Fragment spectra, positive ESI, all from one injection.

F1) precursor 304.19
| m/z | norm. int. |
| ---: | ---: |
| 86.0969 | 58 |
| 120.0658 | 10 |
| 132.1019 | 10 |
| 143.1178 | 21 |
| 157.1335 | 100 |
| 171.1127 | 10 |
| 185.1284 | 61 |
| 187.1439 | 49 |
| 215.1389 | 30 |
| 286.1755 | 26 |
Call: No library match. Formula: undetermined. Small ions: 157.1335 C8H17N2O+, 143.1178 C7H15N2O+, 132.1019 C6H14NO2+, 120.0658 C4H10NO3+, 86.0969 C5H12N+. Often a marker: 86.0969 (leucine or isoleucine immonium); isomers are possible. tR 1.0 min.

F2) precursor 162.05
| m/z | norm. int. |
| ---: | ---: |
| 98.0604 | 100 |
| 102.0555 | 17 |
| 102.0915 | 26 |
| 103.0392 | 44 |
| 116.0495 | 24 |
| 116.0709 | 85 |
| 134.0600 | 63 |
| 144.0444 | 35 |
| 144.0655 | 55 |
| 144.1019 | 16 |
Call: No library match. Formula: undetermined. tR 0.9 min.

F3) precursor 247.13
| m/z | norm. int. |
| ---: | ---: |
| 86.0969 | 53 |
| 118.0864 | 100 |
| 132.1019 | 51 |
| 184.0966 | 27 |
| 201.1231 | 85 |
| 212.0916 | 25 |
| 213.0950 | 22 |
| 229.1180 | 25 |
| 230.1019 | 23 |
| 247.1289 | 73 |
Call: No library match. Formula: undetermined. Small ions: 132.1019 C6H14NO2+, 118.0864 C5H12NO2+, 86.0969 C5H12N+. Often a marker: 86.0969 (leucine or isoleucine immonium); isomers are possible. tR 0.9 min.

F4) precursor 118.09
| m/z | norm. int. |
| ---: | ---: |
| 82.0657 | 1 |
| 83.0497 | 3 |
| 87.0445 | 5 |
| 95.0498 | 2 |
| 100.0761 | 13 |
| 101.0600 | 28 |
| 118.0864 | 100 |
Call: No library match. Formula: undetermined. tR 1.0 min.

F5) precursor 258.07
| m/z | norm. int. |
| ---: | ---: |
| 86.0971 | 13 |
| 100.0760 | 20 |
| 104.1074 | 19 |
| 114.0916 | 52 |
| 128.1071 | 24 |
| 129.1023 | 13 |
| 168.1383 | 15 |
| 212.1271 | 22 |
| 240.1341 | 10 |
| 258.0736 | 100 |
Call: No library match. Formula: undetermined. tR 0.9 min.

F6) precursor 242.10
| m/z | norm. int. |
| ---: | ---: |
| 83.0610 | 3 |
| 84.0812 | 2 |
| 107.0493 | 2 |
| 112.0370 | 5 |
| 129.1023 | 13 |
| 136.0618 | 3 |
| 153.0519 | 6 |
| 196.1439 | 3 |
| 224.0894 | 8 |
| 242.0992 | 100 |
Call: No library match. Formula: undetermined. Small ions: 136.0618 C5H6N5+, 84.0812 C5H10N+, 83.0610 C4H7N2+. Often a marker: 136.0618 (protonated adenine); isomers are possible. tR 1.0 min.

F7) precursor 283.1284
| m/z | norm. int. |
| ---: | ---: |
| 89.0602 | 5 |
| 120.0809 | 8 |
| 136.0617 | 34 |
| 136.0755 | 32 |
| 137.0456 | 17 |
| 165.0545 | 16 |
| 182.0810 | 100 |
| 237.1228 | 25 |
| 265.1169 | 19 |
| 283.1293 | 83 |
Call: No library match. Formula: undetermined. Small ions: 137.0456 C5H5N4O+, 136.0755 C8H10NO+, 136.0617 C5H6N5+, 120.0809 C8H10N+, 89.0602 C4H9O2+. Often a marker: 136.0755 (tyrosine immonium), 136.0617 (protonated adenine); isomers are possible. tR 0.9 min.

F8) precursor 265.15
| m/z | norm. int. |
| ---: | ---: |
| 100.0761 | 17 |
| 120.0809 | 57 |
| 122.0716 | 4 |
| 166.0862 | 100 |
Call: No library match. Formula: undetermined. Small ions: 120.0809 C8H10N+, 100.0761 C5H10NO+. Often a marker: 120.0809 (phenylalanine immonium); isomers are possible. tR 0.9 min.

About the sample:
Source: Homo sapiens
MS platform: Q Exactive
Material: feces
Method: Q Exactive
Title: AMG SeedGrant
Tags: fecal, American gut, uk gut
